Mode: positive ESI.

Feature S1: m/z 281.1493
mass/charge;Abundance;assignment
82.9453;0.027;
84.0813;0.023;C5H10N+
86.0970;0.019;C5H12N+
93.0702;0.015;C7H9+
107.0860;0.021;C8H11+
121.1012;0.017;C9H13+
123.0796;0.016;
124.0760;0.038;C7H10NO+
136.0756;0.058;C8H10NO+
145.1014;0.017;C11H13+
163.0867;0.021;C9H11N2O+
164.1065;0.015;C10H14NO+
175.1115;0.018;C12H15O+
176.1073;0.017;C11H14NO+
178.0863;0.026;C10H12NO2+
180.0874;0.018;
181.0982;0.016;C9H13N2O2+
193.1341;0.023;C11H17N2O+
203.1067;0.018;C13H15O2+
207.1132;0.034;C11H15N2O2+
235.1449;0.019;C13H19N2O2+
236.0917;0.018;C12H14NO4+
236.1293;0.020;C13H18NO3+
245.1287;0.185;C14H17N2O2+
263.1033;0.029;
263.1389;0.228;C14H19N2O3+
264.1206;0.040;
281.1501;1.000;C14H21N2O4+ precursor
What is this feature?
Likely formula C14H20N2O4 ([M+H]+, ion C14H21N2O4+). A better scan would help confirm this. Estimated probability 0.81. Eluted at 2.2 min.

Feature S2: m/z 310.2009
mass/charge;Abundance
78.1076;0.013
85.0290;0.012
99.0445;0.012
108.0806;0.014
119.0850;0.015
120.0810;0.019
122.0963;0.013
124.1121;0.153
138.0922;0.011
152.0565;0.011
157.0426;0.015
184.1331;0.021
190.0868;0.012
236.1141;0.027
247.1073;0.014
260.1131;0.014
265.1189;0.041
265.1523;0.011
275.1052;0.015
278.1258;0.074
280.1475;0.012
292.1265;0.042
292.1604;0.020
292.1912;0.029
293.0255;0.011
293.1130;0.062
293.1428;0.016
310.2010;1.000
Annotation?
Ion formula C17H28NO4+; adduct and structure open. Eluted at 2.2 min.

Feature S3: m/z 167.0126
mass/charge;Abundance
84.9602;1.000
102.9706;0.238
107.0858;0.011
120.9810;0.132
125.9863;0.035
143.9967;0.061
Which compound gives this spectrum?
Reads as inorganic or metal-containing ion. Estimated probability 0.80. Eluted at 2.2 min.

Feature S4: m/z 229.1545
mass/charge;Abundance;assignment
84.0812;0.017;
86.0969;0.645;C5H12N+
109.0650;0.014;
116.0708;1.000;C5H10NO2+
147.0804;0.011;
151.0760;0.011;
229.1553;0.252;C11H21N2O3+ precursor
What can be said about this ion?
Tentatively H-Ile-Pro-OH, CCC(C)C(N)C(=O)N1CCCC1C(=O)O or a related isomer (C11H20N2O3, [M+H]+). Estimated probability 0.51. Eluted at 2.2 min.
Ranked candidates for C11H20N2O3 [M+H]+: H-Ile-Pro-OH, CCC(C)C(N)C(=O)N1CCCC1C(=O)O (18%); Leucylproline, CC(C)CC(N)C(=O)N1CCCC1C(=O)O (14%); not listed (68%)

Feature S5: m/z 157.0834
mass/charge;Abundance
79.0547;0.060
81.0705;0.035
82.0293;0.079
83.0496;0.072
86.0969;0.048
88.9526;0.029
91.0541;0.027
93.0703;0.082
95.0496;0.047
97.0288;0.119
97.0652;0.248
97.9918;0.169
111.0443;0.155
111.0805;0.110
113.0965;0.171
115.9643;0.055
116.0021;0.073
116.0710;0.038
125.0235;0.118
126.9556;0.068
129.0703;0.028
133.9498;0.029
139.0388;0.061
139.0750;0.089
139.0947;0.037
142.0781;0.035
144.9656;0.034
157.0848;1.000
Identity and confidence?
Small ions: 116.0710 C5H10NO2+, 111.0443 C6H7O2+, 97.0288 C5H5O2+, 83.0496 C5H7O+, 82.0293 C4H4NO+. No formula scored well. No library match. Eluted at 2.2 min.

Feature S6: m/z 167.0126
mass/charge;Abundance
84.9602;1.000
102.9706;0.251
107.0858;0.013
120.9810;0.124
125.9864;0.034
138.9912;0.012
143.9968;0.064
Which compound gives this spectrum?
Reads as inorganic or metal-containing ion. Estimated probability 0.80. Eluted at 2.3 min.

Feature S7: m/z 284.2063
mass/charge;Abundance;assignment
89.0602;0.634;C4H9O2+
107.0706;0.013;
133.0859;0.560;C6H13O3+
151.0964;0.052;C6H15O4+
177.1120;0.088;
195.1227;0.038;
239.1487;1.000;C10H23O6+
Best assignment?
[M+NH4]+ of C12H26O6; best candidate, uncertain: 3,6,9,12,15-Pentaoxaheptadecan-1-ol, CCOCCOCCOCCOCCOCCO. Likely class: Organooxygen compounds. Estimated probability 0.55. Eluted at 2.3 min.
Ranked candidates for C12H26O6 [M+NH4]+: 3,6,9,12,15-Pentaoxaheptadecan-1-ol, CCOCCOCCOCCOCCOCCO (55%); not listed (45%)

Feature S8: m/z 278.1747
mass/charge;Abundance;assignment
84.0449;0.010;C4H6NO+
95.0498;0.009;C6H7O+
96.0894;0.010;
105.0704;0.009;C8H9+
108.0447;0.011;C6H6NO+
110.0610;0.009;C6H8NO+
119.0857;0.010;C9H11+
120.0813;0.010;C8H10N+
123.0804;0.011;C8H11O+
124.0757;0.010;C7H10NO+
124.0840;0.010;
126.0550;0.040;C6H8NO2+
126.0918;0.018;C7H12NO+
152.0700;0.010;
158.0811;0.012;C7H12NO3+
168.0659;0.020;C8H10NO3+
204.1014;0.013;
213.9230;0.010;
218.1172;0.010;C13H16NO2+
232.1342;0.013;C14H18NO2+
233.1290;0.021;
237.1235;0.013;
242.1177;0.008;
242.1554;0.010;C16H20NO+
260.1204;0.035;
260.1658;0.014;C16H22NO2+
261.1241;0.025;
278.1755;1.000;C16H24NO3+ precursor
Which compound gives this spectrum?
Likely formula C16H23NO3 ([M+H]+, ion C16H24NO3+). Estimated probability 0.83. Eluted at 2.3 min.

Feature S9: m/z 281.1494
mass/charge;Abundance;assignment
84.0813;0.023;C5H10N+
95.0860;0.022;C7H11+
109.0653;0.023;C7H9O+
119.0859;0.024;C9H11+
120.0660;0.037;C4H10NO3+
124.0761;0.102;C7H10NO+
133.1014;0.023;C10H13+
136.0618;0.266;
162.0410;0.231;
176.1073;0.042;C11H14NO+
177.1034;0.021;C10H13N2O+
178.1068;0.035;
190.1214;0.023;
192.1020;0.031;C11H14NO2+
193.1343;0.029;C11H17N2O+
203.1076;0.027;C13H15O2+
207.1135;0.028;C11H15N2O2+
218.1180;0.028;C13H16NO2+
224.1286;0.021;C12H18NO3+
235.1456;0.034;C13H19N2O2+
236.1267;0.022;
237.1234;0.029;C12H17N2O3+
245.1301;0.062;C14H17N2O2+
246.1128;0.032;C14H16NO3+
263.1035;0.037;
263.1391;0.241;C14H19N2O3+
264.1223;0.049;
281.1505;1.000;C14H21N2O4+ precursor
Which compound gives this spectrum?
Tentative composition C14H21N2O4+. Estimated probability 0.79. Eluted at 2.4 min.

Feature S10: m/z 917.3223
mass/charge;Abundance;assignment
81.0343;0.080;C5H5O+
85.0288;0.089;C4H5O2+
96.0447;0.075;C5H6NO+
97.0287;0.072;C5H5O2+
99.0446;0.043;C5H7O2+
108.0447;0.055;C6H6NO+
109.0286;0.323;C6H5O2+
110.0599;0.028;
126.0549;0.199;C6H8NO2+
127.0390;0.257;C6H7O3+
138.0549;1.000;C7H8NO2+
139.0589;0.039;
144.0649;0.027;
150.0548;0.146;C8H8NO2+
168.0655;0.368;C8H10NO3+
169.0494;0.022;
186.0762;0.053;C8H12NO4+
187.0599;0.294;C8H11O5+
204.0876;0.112;C8H14NO5+
205.0709;0.076;C8H13O6+
210.0762;0.175;C10H12NO4+
229.0707;0.054;C10H13O6+
246.0976;0.056;C10H16NO6+
247.0816;0.038;
295.0816;0.022;
354.1175;0.026;
408.1489;0.041;
450.1592;0.056;
Identity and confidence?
Tentative composition C36H57N2O25+. Estimated probability 0.71. Eluted at 2.4 min.

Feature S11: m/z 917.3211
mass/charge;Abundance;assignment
81.0340;0.076;C5H5O+
85.0290;0.081;C4H5O2+
96.0449;0.058;C5H6NO+
97.0289;0.064;C5H5O2+
98.0602;0.031;
99.0446;0.029;
108.0446;0.033;
109.0287;0.315;C6H5O2+
126.0551;0.182;C6H8NO2+
127.0390;0.195;C6H7O3+
138.0549;1.000;C7H8NO2+
139.0582;0.050;
144.0659;0.021;
150.0552;0.109;C8H8NO2+
168.0655;0.358;C8H10NO3+
169.0504;0.027;
186.0764;0.059;C8H12NO4+
187.0601;0.331;C8H11O5+
204.0860;0.127;
205.0705;0.060;C8H13O6+
210.0763;0.146;C10H12NO4+
229.0705;0.040;
246.0964;0.094;
247.0802;0.037;
372.1265;0.023;
408.1496;0.047;
450.1585;0.043;
630.0801;0.020;
Annotation?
Tentative composition C36H57N2O25+. Estimated probability 0.71. Eluted at 2.4 min.

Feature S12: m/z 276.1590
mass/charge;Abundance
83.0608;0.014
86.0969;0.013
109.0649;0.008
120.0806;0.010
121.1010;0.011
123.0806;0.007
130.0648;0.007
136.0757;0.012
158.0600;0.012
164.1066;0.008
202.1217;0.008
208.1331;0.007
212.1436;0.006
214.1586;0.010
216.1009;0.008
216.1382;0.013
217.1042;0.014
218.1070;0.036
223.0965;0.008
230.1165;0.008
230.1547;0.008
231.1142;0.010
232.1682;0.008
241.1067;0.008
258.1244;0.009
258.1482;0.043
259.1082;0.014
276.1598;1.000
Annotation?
Likely formula C16H21NO3 ([M+H]+, ion C16H22NO3+). Eluted at 2.4 min.

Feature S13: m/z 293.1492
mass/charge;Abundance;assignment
86.0969;0.035;C5H12N+
88.0400;0.024;C3H6NO2+
95.0496;0.018;C6H7O+
109.0651;0.020;C7H9O+
110.0599;0.018;C6H8NO+
123.0808;0.018;C8H11O+
124.0753;0.021;C7H10NO+
136.0759;0.021;C8H10NO+
137.0599;0.017;C8H9O2+
145.1009;0.018;C11H13+
159.1167;0.026;C12H15+
173.0954;0.018;
180.0688;0.033;C12H8N2+•
187.1121;0.022;C13H15O+
191.1061;0.018;
204.1021;0.017;C12H14NO2+
206.1186;0.018;C12H16NO2+
229.1562;0.032;
230.1161;0.022;
237.1114;0.018;
247.1448;0.055;C14H19N2O2+
248.1288;0.026;C14H18NO3+
257.1275;0.020;
261.1203;0.028;
275.1028;0.054;
275.1386;0.129;
276.1247;0.032;C15H18NO4+
293.1505;1.000;C15H21N2O4+ precursor
Which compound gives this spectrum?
Likely formula C15H20N2O4 ([M+H]+, ion C15H21N2O4+). Estimated probability 0.72. Eluted at 2.4 min.
Ranked candidates for C15H20N2O4 [M+H]+: Epiderstatin, CC1CC(C)C(O)=NC1=CC(=O)CC1CC(=O)N=C(O)C1 (19%); Bripiodionen, CC(C)C1OC(=C2C(=O)C(CC(N)=O)N=C2O)C=CC1C (12%); CC1CC(C)C(O)=C(C(=N)CC2CC(=O)NC(=O)C2)C1=O (4%); CC1(C)CC(=O)C(C(=N)CC2CC(=O)NC(=O)C2)=C(O)C1 (4%); not listed (61%)

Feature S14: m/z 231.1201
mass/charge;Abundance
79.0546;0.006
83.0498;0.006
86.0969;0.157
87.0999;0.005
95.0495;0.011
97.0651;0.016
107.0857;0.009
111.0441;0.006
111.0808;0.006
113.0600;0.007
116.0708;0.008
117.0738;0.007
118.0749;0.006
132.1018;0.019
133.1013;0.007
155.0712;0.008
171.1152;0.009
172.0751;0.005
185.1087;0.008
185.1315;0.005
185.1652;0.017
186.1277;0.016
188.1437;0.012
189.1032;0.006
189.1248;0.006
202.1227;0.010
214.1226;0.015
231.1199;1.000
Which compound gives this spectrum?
Small ions: 107.0857 C8H11+. No formula scored well. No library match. Eluted at 2.4 min.

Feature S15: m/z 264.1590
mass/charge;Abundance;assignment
86.0607;0.014;C4H8NO+
86.0969;0.012;C5H12N+
112.0760;0.008;C6H10NO+
120.0808;0.022;C8H10N+
124.0760;0.008;C7H10NO+
133.1013;0.010;C10H13+
136.0758;0.012;C8H10NO+
162.0921;0.009;C10H12NO+
166.0865;0.013;C9H12NO2+
176.1069;0.011;C11H14NO+
190.1228;0.019;C12H16NO+
200.1069;0.013;C13H14NO+
200.1440;0.009;C14H18N+
202.1228;0.019;C13H16NO+
204.1013;0.011;
204.1381;0.017;C13H18NO+
218.1175;0.019;C13H16NO2+
218.1546;0.015;C14H20NO+
219.1137;0.019;
220.1319;0.009;
220.1698;0.007;C14H22NO+
228.1385;0.013;C15H18NO+
232.1150;0.007;
246.1093;0.039;
246.1486;0.051;C15H20NO2+
247.1089;0.019;
247.1442;0.011;
264.1596;1.000;C15H22NO3+ precursor
What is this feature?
Likely formula C15H21NO3 ([M+H]+, ion C15H22NO3+). Estimated probability 0.72. Eluted at 2.4 min.
Ranked candidates for C15H21NO3 [M+H]+: Huperzine R, CC1CC(=O)N2CCCC3=C(C1)C(=O)OC3CCC2 (6%); CC(C)C1=C(O)C(=O)C2(C)C3CCC2C1C(O)=NC3 (4%); not listed (90%)

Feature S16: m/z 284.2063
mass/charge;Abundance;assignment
87.0444;0.012;
89.0602;0.630;C4H9O2+
107.0706;0.011;
133.0860;0.560;C6H13O3+
151.0965;0.056;C6H15O4+
177.1121;0.083;
195.1229;0.041;C8H19O5+
239.1488;1.000;C10H23O6+
266.1750;0.015;
267.1346;0.024;
Best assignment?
[M+NH4]+ of C12H26O6; best candidate, uncertain: 3,6,9,12,15-Pentaoxaheptadecan-1-ol, CCOCCOCCOCCOCCOCCO. Likely class: Organooxygen compounds. Estimated probability 0.55. Eluted at 2.4 min.
Ranked candidates for C12H26O6 [M+NH4]+: 3,6,9,12,15-Pentaoxaheptadecan-1-ol, CCOCCOCCOCCOCCOCCO (55%); not listed (45%)

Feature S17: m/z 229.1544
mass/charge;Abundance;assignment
86.0969;0.500;C5H12N+
116.0708;1.000;C5H10NO2+
183.1131;0.017;
229.1551;0.138;C11H21N2O3+ precursor
Annotation?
Tentatively H-Ile-Pro-OH, CCC(C)C(N)C(=O)N1CCCC1C(=O)O or a related isomer (C11H20N2O3, [M+H]+). Likely class: Carboxylic acids and derivatives. Estimated probability 0.68. Eluted at 2.4 min.
Ranked candidates for C11H20N2O3 [M+H]+: H-Ile-Pro-OH, CCC(C)C(N)C(=O)N1CCCC1C(=O)O (44%); Leucylproline, CC(C)CC(N)C(=O)N1CCCC1C(=O)O (25%); 1-[(2S)-2-aminohexanoyl]pyrrolidine-2-carboxylic acid, CCCCC(N)C(=O)N1CCCC1C(=O)O (3%); not listed (28%)

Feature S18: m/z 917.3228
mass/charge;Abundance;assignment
81.0340;0.049;C5H5O+
84.0449;0.021;
85.0289;0.053;C4H5O2+
96.0448;0.050;C5H6NO+
97.0288;0.052;C5H5O2+
98.0605;0.038;
99.0443;0.030;
108.0448;0.013;
109.0287;0.196;C6H5O2+
126.0550;0.113;C6H8NO2+
127.0391;0.220;C6H7O3+
138.0549;1.000;C7H8NO2+
144.0654;0.028;
145.0492;0.013;
150.0550;0.044;C8H8NO2+
168.0655;0.342;C8H10NO3+
169.0495;0.033;
186.0758;0.072;C8H12NO4+
187.0600;0.256;C8H11O5+
204.0867;0.122;C8H14NO5+
205.0701;0.039;
210.0763;0.065;C10H12NO4+
229.0704;0.079;C10H13O6+
246.0975;0.058;C10H16NO6+
247.0809;0.058;
372.1295;0.023;
408.1475;0.049;
450.1601;0.061;
Which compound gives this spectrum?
Tentative composition C36H57N2O25+. Estimated probability 0.71. Eluted at 2.5 min.

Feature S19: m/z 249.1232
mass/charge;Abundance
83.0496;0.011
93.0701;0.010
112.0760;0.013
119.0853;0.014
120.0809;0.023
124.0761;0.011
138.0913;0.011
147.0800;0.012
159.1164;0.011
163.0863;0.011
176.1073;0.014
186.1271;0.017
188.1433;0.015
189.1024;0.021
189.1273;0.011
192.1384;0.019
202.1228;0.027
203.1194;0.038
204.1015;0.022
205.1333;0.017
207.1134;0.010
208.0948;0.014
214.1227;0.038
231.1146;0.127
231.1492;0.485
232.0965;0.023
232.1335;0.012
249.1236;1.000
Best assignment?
Tentative composition C13H17N2O3+. Eluted at 2.5 min.

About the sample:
Source given for the study: environmental samples
Mass spectrometer: Q Exactive
Preparation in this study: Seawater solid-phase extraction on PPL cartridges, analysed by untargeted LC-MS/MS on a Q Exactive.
Material: coastal sea water DOM
Extract: PPL solid-phase extraction
Project: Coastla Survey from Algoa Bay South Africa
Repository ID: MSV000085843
